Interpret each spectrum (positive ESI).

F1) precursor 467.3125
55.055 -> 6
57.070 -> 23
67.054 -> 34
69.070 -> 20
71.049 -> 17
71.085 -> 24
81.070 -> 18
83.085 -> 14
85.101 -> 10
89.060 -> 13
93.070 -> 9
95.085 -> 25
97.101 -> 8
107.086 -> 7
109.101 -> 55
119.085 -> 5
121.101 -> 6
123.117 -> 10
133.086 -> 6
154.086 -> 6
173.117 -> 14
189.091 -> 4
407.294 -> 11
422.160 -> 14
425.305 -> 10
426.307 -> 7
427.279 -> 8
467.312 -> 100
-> Tentative composition C28H44NaO4+. Estimated probability 0.63. Retention time: 7.4 min.
Annotated peaks: m/z 467.312 C28H44NaO4+ (precursor); m/z 425.305 C28H41O3+; m/z 407.294 C28H39O2+; m/z 189.091 C12H13O2+; m/z 173.117 C9H17O3+; m/z 123.117 C9H15+; m/z 119.085 C9H11+; m/z 109.101 C8H13+; m/z 107.086 C8H11+; m/z 97.101 C7H13+; m/z 95.085 C7H11+; m/z 93.070 C7H9+; m/z 85.101 C6H13+; m/z 83.085 C6H11+; m/z 81.070 C6H9+; m/z 71.085 C5H11+; m/z 71.049 C4H7O+; m/z 69.070 C5H9+; m/z 67.054 C5H7+; m/z 57.070 C4H9+; m/z 55.055 C4H7+
Structure candidates for C28H44O4 [M+Na]+, most likely first: 3beta,5alpha,9alpha-trihydroxyergosta-7,22-dien-6-one, CC(C)C(C)C=CC(C)C1CCC2C3=CC(=O)C4(O)CC(O)CCC4(C)C3(O)CCC21C 11%; not listed 89%

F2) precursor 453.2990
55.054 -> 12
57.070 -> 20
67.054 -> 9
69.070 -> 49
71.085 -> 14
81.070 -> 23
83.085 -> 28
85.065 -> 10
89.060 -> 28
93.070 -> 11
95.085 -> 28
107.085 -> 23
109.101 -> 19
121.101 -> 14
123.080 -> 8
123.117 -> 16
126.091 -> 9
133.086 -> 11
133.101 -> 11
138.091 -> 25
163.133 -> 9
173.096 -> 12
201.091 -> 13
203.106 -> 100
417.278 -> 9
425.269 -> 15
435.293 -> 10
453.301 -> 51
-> C29H41O4+; most likely C29H40O4 as [M+H]+. No structure assigned. Estimated probability 0.84. Retention time: 7.3 min.
Annotated peaks: m/z 453.301 C29H41O4+ (precursor); m/z 425.269 C27H37O4+; m/z 417.278 C29H37O2+; m/z 203.106 C13H15O2+; m/z 201.091 C13H13O2+; m/z 173.096 C12H13O+; m/z 163.133 C8H19O3+; m/z 133.101 C10H13+; m/z 123.117 C9H15+; m/z 123.080 C8H11O+; m/z 109.101 C8H13+; m/z 107.085 C8H11+; m/z 95.085 C7H11+; m/z 93.070 C7H9+; m/z 85.065 C5H9O+; m/z 83.085 C6H11+; m/z 81.070 C6H9+; m/z 71.085 C5H11+; m/z 69.070 C5H9+; m/z 67.054 C5H7+; m/z 57.070 C4H9+; m/z 55.054 C4H7+
Structure candidates for C29H40O4 [M+H]+, most likely first: dihydrocelastrol, Cc1c(O)c(O)cc2c1CC=C1C2(C)CCC2(C)C3CC(C)(C(=O)O)CCC3(C)CCC12C 42%; CC(=CO)C1=CC=C2C(C)(CCC3(C)C4CC(C)(C(=O)O)CCC4(C)CCC23C)C1=CC=O 6%; CCC1(C)CCC2(C)C3=CC=C4C(=CC(=O)C(O)=C4C)C3(C)CCC2(C)C1CC(C)C(=O)O 6%; Cc1c(O)c(O)cc2c1C(C)C=C1C2(C)CCC2C3CC(C)(C(=O)O)CCC3(C)CCC12C 5%; C=C(CCC(C)C1CCC2C3=C(C(=O)CC21C)C1(C)CCC(=O)C(C)C1C=C3)C(C)C(=O)O (in silico) 3%; not listed 38%

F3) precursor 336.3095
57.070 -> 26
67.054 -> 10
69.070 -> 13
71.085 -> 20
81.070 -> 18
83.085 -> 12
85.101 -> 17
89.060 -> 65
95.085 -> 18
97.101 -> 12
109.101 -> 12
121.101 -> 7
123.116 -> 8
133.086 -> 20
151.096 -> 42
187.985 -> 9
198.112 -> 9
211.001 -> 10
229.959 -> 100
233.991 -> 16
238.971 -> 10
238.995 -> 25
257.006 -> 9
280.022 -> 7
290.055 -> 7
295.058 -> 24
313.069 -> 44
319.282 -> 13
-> Ion formula C18H42NO4+; adduct and structure open. Estimated probability 0.93. Retention time: 7.4 min.
Annotated peaks: m/z 151.096 C6H15O4+; m/z 123.116 C9H15+; m/z 109.101 C8H13+; m/z 97.101 C7H13+; m/z 95.085 C7H11+; m/z 85.101 C6H13+; m/z 83.085 C6H11+; m/z 81.070 C6H9+; m/z 71.085 C5H11+; m/z 69.070 C5H9+; m/z 67.054 C5H7+; m/z 57.070 C4H9+

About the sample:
Species: Alternaria
Instrument: Q Exactive
This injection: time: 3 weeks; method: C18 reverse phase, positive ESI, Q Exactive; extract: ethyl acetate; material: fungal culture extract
Dataset: Chemical and Genetic Fungal Diversity
